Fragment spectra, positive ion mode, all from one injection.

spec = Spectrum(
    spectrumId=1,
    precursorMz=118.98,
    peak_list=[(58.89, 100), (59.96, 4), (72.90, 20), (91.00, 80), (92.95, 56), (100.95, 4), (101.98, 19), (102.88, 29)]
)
Reads as inorganic or metal-containing ion. Confidence 0.65.

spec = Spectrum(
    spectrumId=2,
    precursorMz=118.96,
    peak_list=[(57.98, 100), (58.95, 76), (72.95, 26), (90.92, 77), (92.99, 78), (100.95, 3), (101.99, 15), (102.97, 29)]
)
Reads as inorganic or metal-containing ion. Confidence 0.65.

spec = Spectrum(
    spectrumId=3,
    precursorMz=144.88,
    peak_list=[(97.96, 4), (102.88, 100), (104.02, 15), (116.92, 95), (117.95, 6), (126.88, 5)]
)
Reads as inorganic or metal-containing ion. Confidence 0.65.

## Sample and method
Sample origin: Streptomyces coelicolor
MS platform: LTQ FT
Preparation in this study: nanoDESI-MS directly from colonies on agar; polar and non-polar extraction solvents; LTQ FT instrument.
Treatment: untreated control
Method: nanoDESI-MS non-polar
Material: colony on agar
Time: day 5
Dataset: Streptomyces coelicolor vs. bacterial signaling molecules
Repository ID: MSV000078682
